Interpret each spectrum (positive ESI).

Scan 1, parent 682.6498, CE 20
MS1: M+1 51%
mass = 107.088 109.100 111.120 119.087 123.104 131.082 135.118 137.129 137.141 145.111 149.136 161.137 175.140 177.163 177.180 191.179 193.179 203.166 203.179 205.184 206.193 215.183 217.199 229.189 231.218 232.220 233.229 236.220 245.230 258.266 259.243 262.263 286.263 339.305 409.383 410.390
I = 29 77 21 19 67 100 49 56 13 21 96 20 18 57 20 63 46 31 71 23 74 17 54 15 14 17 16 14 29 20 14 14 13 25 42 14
Ion formula probably C46H84NO2+. Some main peaks are unassigned, so the spectrum may be mixed. RT 493 s.

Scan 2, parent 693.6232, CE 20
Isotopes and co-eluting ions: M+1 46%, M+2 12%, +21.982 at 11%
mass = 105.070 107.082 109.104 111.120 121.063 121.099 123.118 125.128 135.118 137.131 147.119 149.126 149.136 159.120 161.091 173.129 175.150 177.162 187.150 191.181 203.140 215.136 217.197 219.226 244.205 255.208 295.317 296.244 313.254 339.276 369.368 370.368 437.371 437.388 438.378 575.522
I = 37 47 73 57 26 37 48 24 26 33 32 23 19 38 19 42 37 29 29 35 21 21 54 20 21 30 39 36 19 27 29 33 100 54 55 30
Small ions: 135.118 C10H15+, 105.070 C8H9+. Formula: undetermined. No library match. RT 494 s.

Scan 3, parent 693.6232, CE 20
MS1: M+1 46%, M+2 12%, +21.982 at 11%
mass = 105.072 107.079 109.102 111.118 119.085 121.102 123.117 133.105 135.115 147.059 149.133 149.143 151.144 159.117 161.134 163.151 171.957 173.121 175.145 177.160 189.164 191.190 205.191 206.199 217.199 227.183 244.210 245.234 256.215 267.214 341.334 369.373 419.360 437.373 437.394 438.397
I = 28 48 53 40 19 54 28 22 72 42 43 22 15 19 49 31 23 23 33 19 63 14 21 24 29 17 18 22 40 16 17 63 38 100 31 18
Small ions: 159.117 C12H15+, 149.133 C11H17+, 123.117 C9H15+, 109.102 C8H13+. Formula: undetermined. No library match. RT 495 s.

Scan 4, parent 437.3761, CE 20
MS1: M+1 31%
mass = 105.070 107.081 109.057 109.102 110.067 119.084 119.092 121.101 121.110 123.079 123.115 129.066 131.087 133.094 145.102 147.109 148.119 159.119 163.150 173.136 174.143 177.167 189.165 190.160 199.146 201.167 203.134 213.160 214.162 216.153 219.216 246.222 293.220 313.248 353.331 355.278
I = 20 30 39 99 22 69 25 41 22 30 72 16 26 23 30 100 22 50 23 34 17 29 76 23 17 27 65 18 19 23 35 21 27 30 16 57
Small ions: 145.102 C11H13+, 129.066 C5H9N2O2+, 107.081 C3H11N2O2+, 105.070 C8H9+. Formula: undetermined. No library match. RT 495 s.

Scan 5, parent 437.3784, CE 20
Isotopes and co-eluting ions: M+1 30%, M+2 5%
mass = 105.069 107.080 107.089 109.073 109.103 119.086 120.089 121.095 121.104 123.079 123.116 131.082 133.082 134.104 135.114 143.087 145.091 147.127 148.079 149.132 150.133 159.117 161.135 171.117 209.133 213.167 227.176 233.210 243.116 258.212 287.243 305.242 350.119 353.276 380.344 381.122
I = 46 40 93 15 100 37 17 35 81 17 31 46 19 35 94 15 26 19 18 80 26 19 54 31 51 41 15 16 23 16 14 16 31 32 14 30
Small ions: 171.117 C13H15+, 159.117 C12H15+, 149.132 C11H17+, 119.086 C9H11+, 105.069 C8H9+. Formula: undetermined. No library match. RT 496 s.

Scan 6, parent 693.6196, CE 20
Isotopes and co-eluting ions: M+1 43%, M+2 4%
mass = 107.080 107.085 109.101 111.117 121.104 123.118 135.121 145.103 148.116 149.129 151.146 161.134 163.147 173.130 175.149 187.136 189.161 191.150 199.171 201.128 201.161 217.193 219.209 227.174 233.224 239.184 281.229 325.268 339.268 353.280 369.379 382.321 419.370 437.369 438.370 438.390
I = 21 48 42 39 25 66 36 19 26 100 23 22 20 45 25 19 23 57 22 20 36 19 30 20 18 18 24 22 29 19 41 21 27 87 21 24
Small ions: 123.118 C9H15+, 111.117 C8H15+, 109.101 C8H13+, 107.085 C8H11+. Formula: undetermined. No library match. RT 496 s.

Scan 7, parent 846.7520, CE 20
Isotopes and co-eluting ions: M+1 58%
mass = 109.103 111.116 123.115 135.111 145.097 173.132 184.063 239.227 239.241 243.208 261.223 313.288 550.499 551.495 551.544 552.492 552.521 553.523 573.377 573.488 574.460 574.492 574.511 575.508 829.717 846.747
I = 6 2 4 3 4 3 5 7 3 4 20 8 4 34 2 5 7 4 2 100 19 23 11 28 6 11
ann = - - - - - - - - - - [C18H29O+] [C23H37+] - - - - - - - [C37H65O4+] [C36H62O5+•] - - - - [C53H100NO6+ precursor]
The ion is C53H100NO6+. Class: Glycerolipids. A better scan would help confirm this. Confidence 0.97. RT 496 s.

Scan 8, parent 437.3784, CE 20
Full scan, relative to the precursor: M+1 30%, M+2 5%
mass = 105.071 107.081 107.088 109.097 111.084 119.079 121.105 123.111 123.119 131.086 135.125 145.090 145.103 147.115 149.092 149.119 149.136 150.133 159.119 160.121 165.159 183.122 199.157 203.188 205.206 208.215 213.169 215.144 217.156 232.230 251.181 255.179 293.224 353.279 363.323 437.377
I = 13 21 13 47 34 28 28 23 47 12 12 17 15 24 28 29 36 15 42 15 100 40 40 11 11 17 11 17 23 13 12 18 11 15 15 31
Small ions: 149.092 C5H13N2O3+, 131.086 C10H11+, 107.081 C3H11N2O2+, 105.071 C8H9+. Formula: undetermined. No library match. RT 497 s.

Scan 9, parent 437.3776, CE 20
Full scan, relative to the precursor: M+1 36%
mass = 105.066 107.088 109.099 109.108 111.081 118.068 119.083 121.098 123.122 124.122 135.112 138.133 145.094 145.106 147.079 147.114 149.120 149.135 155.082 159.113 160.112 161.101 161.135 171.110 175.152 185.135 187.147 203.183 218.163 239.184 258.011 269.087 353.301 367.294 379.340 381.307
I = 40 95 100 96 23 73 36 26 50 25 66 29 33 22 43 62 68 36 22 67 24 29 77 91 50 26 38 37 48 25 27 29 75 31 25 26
Ion formula probably C31H49O+. Some main peaks are unassigned, so the spectrum may be mixed. RT 497 s.

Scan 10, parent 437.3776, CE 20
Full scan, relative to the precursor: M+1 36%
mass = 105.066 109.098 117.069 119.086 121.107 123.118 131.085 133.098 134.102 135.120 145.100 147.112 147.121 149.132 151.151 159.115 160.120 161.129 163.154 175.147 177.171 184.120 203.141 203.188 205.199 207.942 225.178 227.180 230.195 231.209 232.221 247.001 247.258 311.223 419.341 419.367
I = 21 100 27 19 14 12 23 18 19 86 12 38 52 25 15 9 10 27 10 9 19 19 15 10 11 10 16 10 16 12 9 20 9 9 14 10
Small ions: 149.132 C11H17+, 147.112 C6H15N2O2+, 123.118 C9H15+, 119.086 C9H11+, 117.069 C9H9+. Formula: undetermined. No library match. RT 497 s.

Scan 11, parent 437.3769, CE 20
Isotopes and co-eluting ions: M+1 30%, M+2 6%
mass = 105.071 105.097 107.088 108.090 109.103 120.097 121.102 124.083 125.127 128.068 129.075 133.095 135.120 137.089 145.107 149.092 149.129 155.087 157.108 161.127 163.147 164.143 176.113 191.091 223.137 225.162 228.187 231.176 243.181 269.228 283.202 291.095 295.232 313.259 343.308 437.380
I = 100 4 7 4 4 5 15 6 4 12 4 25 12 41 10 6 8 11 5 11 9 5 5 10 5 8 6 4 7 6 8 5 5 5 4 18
Small ions: 149.092 C5H13N2O3+. Formula: undetermined. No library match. RT 498 s.

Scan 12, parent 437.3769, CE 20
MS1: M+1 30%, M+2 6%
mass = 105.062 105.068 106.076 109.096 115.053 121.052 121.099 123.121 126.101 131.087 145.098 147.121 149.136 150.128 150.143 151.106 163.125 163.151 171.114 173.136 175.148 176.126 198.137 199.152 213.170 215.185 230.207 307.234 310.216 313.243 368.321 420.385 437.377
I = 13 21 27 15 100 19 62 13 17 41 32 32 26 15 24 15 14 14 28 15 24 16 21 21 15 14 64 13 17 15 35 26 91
Small ions: 150.128 C10H16N+, 131.087 C10H11+. Formula: undetermined. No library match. RT 498 s.

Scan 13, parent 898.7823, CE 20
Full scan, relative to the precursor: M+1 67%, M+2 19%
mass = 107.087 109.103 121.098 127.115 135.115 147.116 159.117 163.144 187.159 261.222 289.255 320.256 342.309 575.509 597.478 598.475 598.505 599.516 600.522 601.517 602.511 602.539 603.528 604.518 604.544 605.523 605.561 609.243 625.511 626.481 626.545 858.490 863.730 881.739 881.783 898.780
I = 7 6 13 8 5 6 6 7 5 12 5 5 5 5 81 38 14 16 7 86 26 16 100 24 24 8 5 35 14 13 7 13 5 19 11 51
ann = - - - - - [C11H15+] [C12H15+] - - [C18H29O+] - - - - [C38H63NO4+•] - [C35H68NO6+] - - [C39H69O4+] [C38H68NO4+] [C35H72NO6+] - - [C39H72O4+•] - - - - - - - - - [C57H103NO5+•] [C57H104NO6+ precursor]
The ion is C57H104NO6+. Class: Glycerolipids. Confidence 1.00. RT 499 s.

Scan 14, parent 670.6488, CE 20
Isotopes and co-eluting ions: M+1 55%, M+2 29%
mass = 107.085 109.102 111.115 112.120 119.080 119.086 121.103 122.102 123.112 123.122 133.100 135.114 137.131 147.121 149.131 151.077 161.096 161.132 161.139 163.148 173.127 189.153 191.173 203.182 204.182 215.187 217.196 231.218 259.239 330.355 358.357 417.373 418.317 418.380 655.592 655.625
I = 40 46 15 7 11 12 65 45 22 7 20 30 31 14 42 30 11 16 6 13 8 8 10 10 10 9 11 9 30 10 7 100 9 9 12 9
Ion formula probably C45H84NO2+. RT 500 s.

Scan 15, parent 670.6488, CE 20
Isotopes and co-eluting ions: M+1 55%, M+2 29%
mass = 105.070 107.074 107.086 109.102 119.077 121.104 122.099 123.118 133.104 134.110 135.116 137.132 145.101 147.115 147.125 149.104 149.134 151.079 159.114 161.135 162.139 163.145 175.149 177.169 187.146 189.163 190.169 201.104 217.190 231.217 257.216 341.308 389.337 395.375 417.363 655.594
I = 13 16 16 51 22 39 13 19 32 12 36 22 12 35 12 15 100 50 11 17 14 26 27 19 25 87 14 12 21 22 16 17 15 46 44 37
Ion formula probably C45H84NO2+. RT 500 s.

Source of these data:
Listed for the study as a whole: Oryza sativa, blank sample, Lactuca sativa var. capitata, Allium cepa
Instrument: Waters Xevo G2 Q-Tof
This injection: organism: Musa x paradisiaca; tissue: pericarp
Project: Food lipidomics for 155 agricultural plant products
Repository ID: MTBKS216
